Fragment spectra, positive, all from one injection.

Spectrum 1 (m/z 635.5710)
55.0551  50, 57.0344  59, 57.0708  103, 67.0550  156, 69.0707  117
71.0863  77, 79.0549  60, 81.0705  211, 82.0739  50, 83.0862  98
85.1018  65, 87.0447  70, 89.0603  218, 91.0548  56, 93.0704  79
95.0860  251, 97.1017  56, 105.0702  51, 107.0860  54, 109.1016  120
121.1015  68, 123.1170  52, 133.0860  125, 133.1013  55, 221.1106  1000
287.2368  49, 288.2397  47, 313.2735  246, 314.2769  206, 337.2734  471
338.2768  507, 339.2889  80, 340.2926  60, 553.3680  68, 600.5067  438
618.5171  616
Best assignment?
By mass alone: 109.1016 C8H13+, 107.0860 C8H11+, 105.0702 C8H9+, 97.1017 C7H13+, 95.0860 C7H11+, 93.0704 C7H9+, 91.0548 C7H7+, 89.0603 C4H9O2+, 87.0447 C4H7O2+, 85.1018 C6H13+, 83.0862 C6H11+, 81.0705 C6H9+, 79.0549 C6H7+, 71.0863 C5H11+, 69.0707 C5H9+, 67.0550 C5H7+. Commonly read as 89.0603 (polyethylene glycol unit), though other structures fit. Collision energy 25.

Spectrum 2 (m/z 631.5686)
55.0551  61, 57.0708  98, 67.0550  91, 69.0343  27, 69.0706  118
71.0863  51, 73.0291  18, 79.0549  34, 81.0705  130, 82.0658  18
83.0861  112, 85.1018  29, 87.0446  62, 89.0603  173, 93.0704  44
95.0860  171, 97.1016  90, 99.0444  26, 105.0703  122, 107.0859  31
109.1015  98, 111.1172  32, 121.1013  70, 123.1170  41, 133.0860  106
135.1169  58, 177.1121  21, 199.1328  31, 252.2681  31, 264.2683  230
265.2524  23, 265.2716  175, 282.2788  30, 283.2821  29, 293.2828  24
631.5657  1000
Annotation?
By mass alone: 111.1172 C8H15+, 109.1015 C8H13+, 107.0859 C8H11+, 105.0703 C8H9+, 99.0444 C5H7O2+, 97.1016 C7H13+, 95.0860 C7H11+, 93.0704 C7H9+, 89.0603 C4H9O2+, 87.0446 C4H7O2+, 85.1018 C6H13+, 83.0861 C6H11+, 82.0658 C5H8N+, 81.0705 C6H9+, 79.0549 C6H7+, 73.0291 C3H5O2+, 71.0863 C5H11+, 69.0706 C5H9+, 69.0343 C4H5O+, 67.0550 C5H7+, 57.0708 C4H9+. Commonly read as 89.0603 (polyethylene glycol unit), though other structures fit. Collision energy 25.

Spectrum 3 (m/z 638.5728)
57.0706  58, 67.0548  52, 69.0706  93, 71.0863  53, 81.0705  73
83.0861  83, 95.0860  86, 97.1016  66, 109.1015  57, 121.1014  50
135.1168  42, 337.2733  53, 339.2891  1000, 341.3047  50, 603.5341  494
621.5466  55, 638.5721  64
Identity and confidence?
The ion is C39H76NO5+. Collision energy 25.

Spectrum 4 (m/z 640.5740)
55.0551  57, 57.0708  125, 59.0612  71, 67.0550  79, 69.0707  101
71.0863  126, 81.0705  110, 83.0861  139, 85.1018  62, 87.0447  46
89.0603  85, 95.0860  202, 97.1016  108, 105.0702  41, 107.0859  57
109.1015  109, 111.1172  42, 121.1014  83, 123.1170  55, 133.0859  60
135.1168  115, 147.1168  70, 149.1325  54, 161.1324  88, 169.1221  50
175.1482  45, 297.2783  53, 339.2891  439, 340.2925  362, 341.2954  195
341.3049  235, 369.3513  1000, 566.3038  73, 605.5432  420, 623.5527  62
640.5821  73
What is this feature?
By mass alone: 109.1015 C8H13+, 107.0859 C8H11+, 97.1016 C7H13+, 95.0860 C7H11+, 89.0603 C4H9O2+, 85.1018 C6H13+, 83.0861 C6H11+, 81.0705 C6H9+, 71.0863 C5H11+, 69.0707 C5H9+, 67.0550 C5H7+, 59.0612 C2H7N2+. Collision energy 25.

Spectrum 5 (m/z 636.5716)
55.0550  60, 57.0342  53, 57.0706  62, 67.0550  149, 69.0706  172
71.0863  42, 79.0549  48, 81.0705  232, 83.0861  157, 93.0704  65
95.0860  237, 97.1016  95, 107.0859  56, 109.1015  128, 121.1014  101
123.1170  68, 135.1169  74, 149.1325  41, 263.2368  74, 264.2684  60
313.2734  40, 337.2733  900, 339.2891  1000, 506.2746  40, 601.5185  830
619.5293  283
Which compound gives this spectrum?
By mass alone: 109.1015 C8H13+, 107.0859 C8H11+, 97.1016 C7H13+, 95.0860 C7H11+, 93.0704 C7H9+, 83.0861 C6H11+, 81.0705 C6H9+, 69.0706 C5H9+, 67.0550 C5H7+, 57.0706 C4H9+, 57.0342 C3H5O+, 55.0550 C4H7+. Collision energy 25.

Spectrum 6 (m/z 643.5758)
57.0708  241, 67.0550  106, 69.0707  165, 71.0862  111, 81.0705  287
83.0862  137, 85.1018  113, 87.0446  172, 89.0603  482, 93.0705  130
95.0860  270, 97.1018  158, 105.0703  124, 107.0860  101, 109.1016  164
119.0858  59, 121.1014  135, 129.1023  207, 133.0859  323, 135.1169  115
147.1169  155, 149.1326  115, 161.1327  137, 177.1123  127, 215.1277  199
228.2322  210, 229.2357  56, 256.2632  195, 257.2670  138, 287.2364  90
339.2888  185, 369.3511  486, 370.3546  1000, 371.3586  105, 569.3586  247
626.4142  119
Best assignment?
By mass alone: 109.1016 C8H13+, 107.0860 C8H11+, 105.0703 C8H9+, 97.1018 C7H13+, 95.0860 C7H11+, 93.0705 C7H9+, 89.0603 C4H9O2+, 87.0446 C4H7O2+, 85.1018 C6H13+, 83.0862 C6H11+, 81.0705 C6H9+, 71.0862 C5H11+, 69.0707 C5H9+, 67.0550 C5H7+. Commonly read as 89.0603 (polyethylene glycol unit), though other structures fit. Collision energy 25.

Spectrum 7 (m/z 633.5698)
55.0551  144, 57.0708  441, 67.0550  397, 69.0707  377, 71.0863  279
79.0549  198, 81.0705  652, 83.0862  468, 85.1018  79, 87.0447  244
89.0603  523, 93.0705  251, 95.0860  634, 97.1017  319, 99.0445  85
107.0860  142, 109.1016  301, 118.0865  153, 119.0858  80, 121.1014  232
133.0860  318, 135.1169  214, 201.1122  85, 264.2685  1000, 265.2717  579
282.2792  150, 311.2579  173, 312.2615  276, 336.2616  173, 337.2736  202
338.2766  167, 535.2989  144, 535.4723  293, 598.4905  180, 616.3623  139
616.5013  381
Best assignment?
By mass alone: 109.1016 C8H13+, 107.0860 C8H11+, 99.0445 C5H7O2+, 97.1017 C7H13+, 95.0860 C7H11+, 93.0705 C7H9+, 89.0603 C4H9O2+, 87.0447 C4H7O2+, 85.1018 C6H13+, 83.0862 C6H11+, 81.0705 C6H9+, 79.0549 C6H7+, 71.0863 C5H11+, 69.0707 C5H9+, 67.0550 C5H7+. Commonly read as 89.0603 (polyethylene glycol unit), though other structures fit. Collision energy 25.

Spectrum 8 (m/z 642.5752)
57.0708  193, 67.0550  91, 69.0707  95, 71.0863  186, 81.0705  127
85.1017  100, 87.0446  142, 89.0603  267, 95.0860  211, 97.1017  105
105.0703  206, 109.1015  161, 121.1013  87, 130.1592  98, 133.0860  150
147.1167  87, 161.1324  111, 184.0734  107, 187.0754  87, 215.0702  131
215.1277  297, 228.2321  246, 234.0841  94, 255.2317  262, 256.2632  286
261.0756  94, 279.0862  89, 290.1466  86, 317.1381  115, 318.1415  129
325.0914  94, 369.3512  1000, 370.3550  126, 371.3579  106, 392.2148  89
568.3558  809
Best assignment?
By mass alone: 109.1015 C8H13+, 105.0703 C8H9+, 97.1017 C7H13+, 95.0860 C7H11+, 89.0603 C4H9O2+, 87.0446 C4H7O2+, 85.1017 C6H13+, 81.0705 C6H9+, 71.0863 C5H11+, 69.0707 C5H9+, 67.0550 C5H7+. Commonly read as 89.0603 (polyethylene glycol unit), though other structures fit. Collision energy 25.

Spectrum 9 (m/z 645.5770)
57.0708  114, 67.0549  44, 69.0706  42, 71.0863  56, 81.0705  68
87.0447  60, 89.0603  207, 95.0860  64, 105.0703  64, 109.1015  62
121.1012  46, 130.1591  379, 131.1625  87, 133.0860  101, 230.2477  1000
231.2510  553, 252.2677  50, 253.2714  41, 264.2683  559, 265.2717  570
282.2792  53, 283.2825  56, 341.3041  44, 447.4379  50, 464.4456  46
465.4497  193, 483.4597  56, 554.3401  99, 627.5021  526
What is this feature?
By mass alone: 109.1015 C8H13+, 105.0703 C8H9+, 95.0860 C7H11+, 89.0603 C4H9O2+, 87.0447 C4H7O2+, 81.0705 C6H9+, 71.0863 C5H11+. Commonly read as 89.0603 (polyethylene glycol unit), though other structures fit. Collision energy 25.

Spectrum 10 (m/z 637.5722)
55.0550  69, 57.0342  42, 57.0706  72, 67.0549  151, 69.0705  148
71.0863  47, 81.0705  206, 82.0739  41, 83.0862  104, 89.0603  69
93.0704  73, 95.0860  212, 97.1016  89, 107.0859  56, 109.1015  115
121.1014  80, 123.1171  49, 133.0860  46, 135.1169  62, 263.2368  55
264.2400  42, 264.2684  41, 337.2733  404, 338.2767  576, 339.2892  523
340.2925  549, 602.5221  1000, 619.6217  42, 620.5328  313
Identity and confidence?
By mass alone: 109.1015 C8H13+, 107.0859 C8H11+, 97.1016 C7H13+, 95.0860 C7H11+, 93.0704 C7H9+, 89.0603 C4H9O2+, 83.0862 C6H11+, 81.0705 C6H9+, 69.0705 C5H9+, 67.0549 C5H7+, 57.0706 C4H9+, 55.0550 C4H7+. Collision energy 25.

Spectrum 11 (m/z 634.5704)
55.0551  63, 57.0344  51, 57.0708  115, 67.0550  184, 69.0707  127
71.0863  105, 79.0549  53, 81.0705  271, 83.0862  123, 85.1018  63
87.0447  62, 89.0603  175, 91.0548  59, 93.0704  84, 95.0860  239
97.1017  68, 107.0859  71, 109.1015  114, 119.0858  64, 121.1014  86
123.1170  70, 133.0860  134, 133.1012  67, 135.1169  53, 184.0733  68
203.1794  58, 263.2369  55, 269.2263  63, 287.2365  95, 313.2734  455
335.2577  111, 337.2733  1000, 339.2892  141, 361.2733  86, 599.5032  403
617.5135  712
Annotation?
By mass alone: 109.1015 C8H13+, 107.0859 C8H11+, 97.1017 C7H13+, 95.0860 C7H11+, 93.0704 C7H9+, 91.0548 C7H7+, 89.0603 C4H9O2+, 87.0447 C4H7O2+, 85.1018 C6H13+, 83.0862 C6H11+, 81.0705 C6H9+, 79.0549 C6H7+, 71.0863 C5H11+, 69.0707 C5H9+, 67.0550 C5H7+, 57.0344 C3H5O+. Commonly read as 89.0603 (polyethylene glycol unit), though other structures fit. Collision energy 25.

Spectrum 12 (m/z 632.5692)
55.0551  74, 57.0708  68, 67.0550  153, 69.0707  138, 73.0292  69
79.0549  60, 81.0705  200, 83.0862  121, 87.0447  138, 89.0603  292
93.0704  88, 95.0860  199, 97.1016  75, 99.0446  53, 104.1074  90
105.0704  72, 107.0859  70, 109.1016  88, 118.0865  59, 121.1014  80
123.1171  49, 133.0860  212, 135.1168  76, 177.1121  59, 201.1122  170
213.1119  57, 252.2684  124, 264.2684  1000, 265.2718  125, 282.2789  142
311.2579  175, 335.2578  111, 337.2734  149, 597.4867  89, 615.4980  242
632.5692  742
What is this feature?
By mass alone: 109.1016 C8H13+, 107.0859 C8H11+, 105.0704 C8H9+, 104.1074 C5H14NO+, 99.0446 C5H7O2+, 97.1016 C7H13+, 95.0860 C7H11+, 93.0704 C7H9+, 89.0603 C4H9O2+, 87.0447 C4H7O2+, 83.0862 C6H11+, 81.0705 C6H9+, 79.0549 C6H7+, 73.0292 C3H5O2+, 69.0707 C5H9+, 67.0550 C5H7+. Commonly read as 89.0603 (polyethylene glycol unit), though other structures fit. Collision energy 25.

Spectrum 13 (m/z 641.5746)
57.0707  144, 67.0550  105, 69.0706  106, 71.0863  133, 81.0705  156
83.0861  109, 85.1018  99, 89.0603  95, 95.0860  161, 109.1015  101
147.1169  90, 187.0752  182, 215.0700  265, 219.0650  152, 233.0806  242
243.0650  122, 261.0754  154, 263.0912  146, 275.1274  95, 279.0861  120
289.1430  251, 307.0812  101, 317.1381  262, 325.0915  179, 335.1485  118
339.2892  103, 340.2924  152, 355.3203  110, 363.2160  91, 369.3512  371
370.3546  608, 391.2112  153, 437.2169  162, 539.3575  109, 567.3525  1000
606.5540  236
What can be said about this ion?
By mass alone: 109.1015 C8H13+, 95.0860 C7H11+, 89.0603 C4H9O2+, 85.1018 C6H13+, 83.0861 C6H11+, 81.0705 C6H9+, 71.0863 C5H11+, 69.0706 C5H9+, 67.0550 C5H7+, 57.0707 C4H9+. Collision energy 25.

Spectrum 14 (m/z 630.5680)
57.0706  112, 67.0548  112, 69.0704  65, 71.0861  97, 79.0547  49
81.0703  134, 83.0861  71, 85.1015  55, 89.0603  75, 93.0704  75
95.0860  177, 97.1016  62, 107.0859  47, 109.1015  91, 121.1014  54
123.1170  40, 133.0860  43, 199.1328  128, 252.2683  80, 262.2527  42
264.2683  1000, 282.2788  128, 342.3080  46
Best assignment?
By mass alone: 109.1015 C8H13+, 97.1016 C7H13+, 95.0860 C7H11+, 93.0704 C7H9+, 89.0603 C4H9O2+, 85.1015 C6H13+, 83.0861 C6H11+, 81.0703 C6H9+, 71.0861 C5H11+, 69.0704 C5H9+, 67.0548 C5H7+, 57.0706 C4H9+. Collision energy 25.

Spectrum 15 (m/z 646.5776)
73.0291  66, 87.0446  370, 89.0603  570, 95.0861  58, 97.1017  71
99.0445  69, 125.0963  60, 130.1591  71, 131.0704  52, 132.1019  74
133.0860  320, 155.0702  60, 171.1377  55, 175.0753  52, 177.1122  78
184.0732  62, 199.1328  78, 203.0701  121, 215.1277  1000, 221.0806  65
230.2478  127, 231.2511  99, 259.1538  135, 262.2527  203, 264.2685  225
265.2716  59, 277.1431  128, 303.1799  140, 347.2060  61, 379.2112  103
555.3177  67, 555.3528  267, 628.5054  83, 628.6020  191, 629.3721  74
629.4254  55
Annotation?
Best ion formula, uncertain: C41H76NO4+. The call may need more than this one scan. Collision energy 25.

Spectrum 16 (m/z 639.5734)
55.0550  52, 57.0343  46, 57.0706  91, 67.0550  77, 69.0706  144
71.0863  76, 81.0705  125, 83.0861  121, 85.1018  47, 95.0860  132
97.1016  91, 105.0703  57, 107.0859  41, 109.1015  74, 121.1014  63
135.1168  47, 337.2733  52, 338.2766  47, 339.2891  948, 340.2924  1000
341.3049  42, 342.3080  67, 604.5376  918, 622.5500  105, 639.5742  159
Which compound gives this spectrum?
Mass differences fit NH3 to 622.5500. By mass alone: 109.1015 C8H13+, 105.0703 C8H9+, 97.1016 C7H13+, 95.0860 C7H11+, 83.0861 C6H11+, 81.0705 C6H9+, 71.0863 C5H11+, 69.0706 C5H9+, 67.0550 C5H7+, 57.0706 C4H9+, 55.0550 C4H7+. Collision energy 25.

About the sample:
Species: Mus musculus
MS platform: Thermo Q Exactive Plus Orbitrap
Run details: dose: 100 mg/kg body weight weekly; time: 12 weeks; treatment: 500 nm polystyrene microplastic; material: liver; sample source: Liver; chromatography: None (Direct infusion)
Dataset: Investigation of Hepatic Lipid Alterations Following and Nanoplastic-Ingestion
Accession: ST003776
